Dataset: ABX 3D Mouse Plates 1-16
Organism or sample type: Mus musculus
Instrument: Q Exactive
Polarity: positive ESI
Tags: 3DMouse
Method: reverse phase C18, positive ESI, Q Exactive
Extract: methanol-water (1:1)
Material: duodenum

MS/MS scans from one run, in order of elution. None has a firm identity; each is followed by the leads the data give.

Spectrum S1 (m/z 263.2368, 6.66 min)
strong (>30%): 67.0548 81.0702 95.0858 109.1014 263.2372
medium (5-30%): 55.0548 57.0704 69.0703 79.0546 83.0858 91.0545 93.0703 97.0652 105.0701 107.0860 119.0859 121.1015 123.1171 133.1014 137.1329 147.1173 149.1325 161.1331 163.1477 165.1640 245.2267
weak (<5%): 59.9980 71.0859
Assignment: Ion formula C18H31O+; adduct and structure open. Likely class: Fatty Acyls.
Fragment ions: 263.2372 precursor | 245.2267 C18H29+ (loss of H2O) | 165.1640 C12H21+ (loss of C6H10O) | 163.1477 C12H19+ | 161.1331 C12H17+ | 149.1325 C11H17+ | 147.1173 C11H15+ | 137.1329 C10H17+ | 133.1014 C10H13+ | 123.1171 C9H15+ | 121.1015 C9H13+ | 119.0859 C9H11+ | 109.1014 C8H13+ | 107.0860 C8H11+ | 105.0701 C8H9+ | 97.0652 C6H9O+ | 95.0858 C7H11+ | 93.0703 C7H9+ | 91.0545 C7H7+ | 83.0858 C6H11+ | 81.0702 C6H9+ | 79.0546 C6H7+ | 71.0859 C5H11+ | 69.0703 C5H9+ | 67.0548 C5H7+ | 57.0704 C4H9+ | 55.0548 C4H7+

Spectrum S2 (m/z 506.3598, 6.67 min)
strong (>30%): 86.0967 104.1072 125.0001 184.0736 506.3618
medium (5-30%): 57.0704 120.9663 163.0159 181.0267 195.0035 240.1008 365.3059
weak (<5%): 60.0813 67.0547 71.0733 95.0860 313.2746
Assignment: C26H53NO6P+; most likely C26H52NO6P as [M+H]+. No structure assigned. Likely class: Glycerophospholipids.
Fragment ions: 506.3618 precursor | 365.3059 C23H41O3+ | 313.2746 C19H37O3+ | 240.1008 C8H19NO5P+ | 184.0736 C5H15NO4P+ | 181.0267 C5H10O5P+ | 163.0159 C5H8O4P+ | 125.0001 C2H6O4P+ | 104.1072 C5H14NO+ | 95.0860 C7H11+ | 86.0967 C5H12N+ | 67.0547 C5H7+ | 60.0813 C3H10N+ | 57.0704 C4H9+

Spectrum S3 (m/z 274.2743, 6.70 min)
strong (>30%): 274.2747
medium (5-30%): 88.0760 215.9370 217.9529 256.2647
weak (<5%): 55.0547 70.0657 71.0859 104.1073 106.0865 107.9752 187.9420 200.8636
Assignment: Ion formula C16H36NO2+; adduct and structure open.

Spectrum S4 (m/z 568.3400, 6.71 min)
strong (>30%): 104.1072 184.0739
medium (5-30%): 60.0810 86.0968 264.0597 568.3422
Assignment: Tentatively the lipid LPC 22:6 (C30H50NO7P, [M+H]+).
Fragment ions: 568.3422 precursor | 184.0739 C5H15NO4P+ | 104.1072 C5H14NO+ | 86.0968 C5H12N+ | 60.0810 C3H10N+

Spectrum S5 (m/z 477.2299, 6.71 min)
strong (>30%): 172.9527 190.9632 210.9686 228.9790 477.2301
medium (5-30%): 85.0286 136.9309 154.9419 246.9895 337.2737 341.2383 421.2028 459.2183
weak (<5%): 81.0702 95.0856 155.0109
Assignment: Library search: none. No formula scored well. Neutral losses: H2O to 459.2183. Fragments with one fitting formula: 95.0856 C7H11+, 85.0286 C4H5O2+, 81.0702 C6H9+.

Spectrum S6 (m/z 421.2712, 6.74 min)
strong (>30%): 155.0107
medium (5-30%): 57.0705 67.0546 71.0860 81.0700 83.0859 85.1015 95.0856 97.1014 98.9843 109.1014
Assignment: Best ion formula, uncertain: C21H42O6P+. Likely class: Glycerophospholipids.
Ranked candidates for C21H41O6P [M+H]+: CPA(18:0/0:0), CCCCCCCCCCCCCCCCCC(=O)OCC1COP(=O)(O)O1 0.41 | something else 0.59
Fragment ions: 155.0107 C3H8O5P+ | 109.1014 C8H13+ | 98.9843 H4O4P+ | 97.1014 C7H13+ | 95.0856 C7H11+ | 85.1015 C6H13+ | 83.0859 C6H11+ | 81.0700 C6H9+ | 71.0860 C5H11+ | 67.0546 C5H7+ | 57.0705 C4H9+

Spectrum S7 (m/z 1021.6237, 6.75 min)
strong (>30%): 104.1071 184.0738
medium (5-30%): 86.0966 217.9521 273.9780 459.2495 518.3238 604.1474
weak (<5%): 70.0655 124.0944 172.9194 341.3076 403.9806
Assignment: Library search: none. No formula scored well. Fragments with one fitting formula: 104.1071 C5H14NO+, 86.0966 C5H12N+. Commonly read as 104.1071 (choline), though other structures fit.

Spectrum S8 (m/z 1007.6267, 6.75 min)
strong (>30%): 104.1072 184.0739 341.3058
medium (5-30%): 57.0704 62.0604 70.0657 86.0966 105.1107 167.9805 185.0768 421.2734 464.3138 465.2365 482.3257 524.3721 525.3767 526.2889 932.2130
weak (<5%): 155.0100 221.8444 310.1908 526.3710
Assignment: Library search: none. No formula scored well. Fragments with one fitting formula: 104.1072 C5H14NO+, 86.0966 C5H12N+, 70.0657 C4H8N+, 62.0604 C2H8NO+, 57.0704 C4H9+. Commonly read as 104.1072 (choline), though other structures fit.

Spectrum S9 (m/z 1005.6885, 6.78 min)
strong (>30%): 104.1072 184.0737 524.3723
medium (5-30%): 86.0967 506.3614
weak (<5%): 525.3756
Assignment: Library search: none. No formula scored well. Fragments with one fitting formula: 104.1072 C5H14NO+, 86.0967 C5H12N+. Commonly read as 104.1072 (choline), though other structures fit.

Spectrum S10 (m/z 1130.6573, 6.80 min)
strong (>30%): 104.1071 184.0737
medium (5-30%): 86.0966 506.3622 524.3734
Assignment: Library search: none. No formula scored well. Fragments with one fitting formula: 104.1071 C5H14NO+, 86.0966 C5H12N+. Commonly read as 104.1071 (choline), though other structures fit.

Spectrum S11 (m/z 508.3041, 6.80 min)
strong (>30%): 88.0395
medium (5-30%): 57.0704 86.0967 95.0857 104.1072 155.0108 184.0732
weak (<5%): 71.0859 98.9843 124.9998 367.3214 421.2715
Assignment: Best ion formula, uncertain: C24H47NO8P+. Likely class: Glycerophospholipids.
Fragment ions: 421.2715 C21H42O6P+ (loss of C3H5NO2) | 367.3214 C23H43O3+ | 184.0732 C5H15NO4P+ | 155.0108 C3H8O5P+ | 124.9998 C2H6O4P+ | 104.1072 C5H14NO+ | 98.9843 H4O4P+ | 95.0857 C7H11+ | 88.0395 C3H6NO2+ | 86.0967 C5H12N+ | 71.0859 C5H11+ | 57.0704 C4H9+

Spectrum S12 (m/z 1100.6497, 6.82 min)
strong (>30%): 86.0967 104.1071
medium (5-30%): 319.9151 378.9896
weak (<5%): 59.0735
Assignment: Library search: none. No formula scored well. Fragments with one fitting formula: 104.1071 C5H14NO+, 86.0967 C5H12N+. Commonly read as 104.1071 (choline), though other structures fit.

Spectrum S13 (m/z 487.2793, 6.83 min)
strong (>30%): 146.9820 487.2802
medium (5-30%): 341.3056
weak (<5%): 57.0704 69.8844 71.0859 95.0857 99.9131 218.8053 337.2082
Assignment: C23H45NaO7P+; most likely C23H45O7P as [M+Na]+. No structure assigned. Likely class: Glycerophospholipids.
Ranked candidates for C23H45O7P [M+Na]+: CCCCCCCCCCCCCCCCCC(=O)OCC(O)COP1(=O)OCCO1 (in silico) 0.19 | something else 0.81
Fragment ions: 487.2802 precursor | 341.3056 C21H41O3+ | 146.9820 C2H5NaO4P+ | 95.0857 C7H11+ | 71.0859 C5H11+ | 57.0704 C4H9+

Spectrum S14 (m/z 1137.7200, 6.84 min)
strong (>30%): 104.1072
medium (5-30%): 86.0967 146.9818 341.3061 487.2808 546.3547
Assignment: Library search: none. No formula scored well. Fragments with one fitting formula: 104.1072 C5H14NO+, 86.0967 C5H12N+. Commonly read as 104.1072 (choline), though other structures fit.

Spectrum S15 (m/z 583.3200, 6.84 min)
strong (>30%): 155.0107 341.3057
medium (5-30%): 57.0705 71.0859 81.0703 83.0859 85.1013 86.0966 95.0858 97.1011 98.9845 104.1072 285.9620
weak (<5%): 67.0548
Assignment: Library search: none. No formula scored well. Fragments with one fitting formula: 104.1072 C5H14NO+, 97.1011 C7H13+, 95.0858 C7H11+, 86.0966 C5H12N+, 85.1013 C6H13+, 83.0859 C6H11+, 81.0703 C6H9+, 71.0859 C5H11+, 57.0705 C4H9+. Commonly read as 104.1072 (choline), though other structures fit.

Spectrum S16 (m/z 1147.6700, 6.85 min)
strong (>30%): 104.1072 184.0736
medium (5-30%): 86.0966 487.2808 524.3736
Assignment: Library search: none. No formula scored well. Fragments with one fitting formula: 104.1072 C5H14NO+, 86.0966 C5H12N+. Commonly read as 104.1072 (choline), though other structures fit.

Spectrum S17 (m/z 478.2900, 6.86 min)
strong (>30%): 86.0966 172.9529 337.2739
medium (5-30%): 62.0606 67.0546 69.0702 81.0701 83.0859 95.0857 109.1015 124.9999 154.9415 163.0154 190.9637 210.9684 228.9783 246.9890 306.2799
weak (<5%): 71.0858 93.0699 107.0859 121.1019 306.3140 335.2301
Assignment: C23H45NO7P+; most likely C23H44NO7P as [M+H]+. No structure assigned. Likely class: Glycerophospholipids.
Fragment ions: 337.2739 C21H37O3+ | 306.2799 C20H36NO+ | 163.0154 C5H8O4P+ | 124.9999 C2H6O4P+ | 121.1019 C9H13+ | 109.1015 C8H13+ | 107.0859 C8H11+ | 95.0857 C7H11+ | 93.0699 C7H9+ | 86.0966 C5H12N+ | 83.0859 C6H11+ | 81.0701 C6H9+ | 71.0858 C5H11+ | 69.0702 C5H9+ | 67.0546 C5H7+ | 62.0606 C2H8NO+

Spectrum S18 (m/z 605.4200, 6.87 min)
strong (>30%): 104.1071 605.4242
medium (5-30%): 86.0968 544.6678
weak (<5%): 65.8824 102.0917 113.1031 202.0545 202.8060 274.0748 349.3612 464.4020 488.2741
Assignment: Best ion formula, uncertain: C35H58N4NaOS+. A better scan would help confirm this.
Fragment ions: 605.4242 precursor | 202.0545 C9H11N2NaS+• | 104.1071 C5H14NO+ | 102.0917 C5H12NO+ | 86.0968 C5H12N+

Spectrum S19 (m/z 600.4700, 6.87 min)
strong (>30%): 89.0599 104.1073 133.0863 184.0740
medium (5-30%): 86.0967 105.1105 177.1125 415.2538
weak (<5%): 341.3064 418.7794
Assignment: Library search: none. No formula scored well. Fragments with one fitting formula: 133.0863 C6H13O3+, 104.1073 C5H14NO+, 89.0599 C4H9O2+, 86.0967 C5H12N+. Commonly read as 133.0863 (polyethylene glycol unit), 104.1073 (choline), 89.0599 (polyethylene glycol unit), though other structures fit.
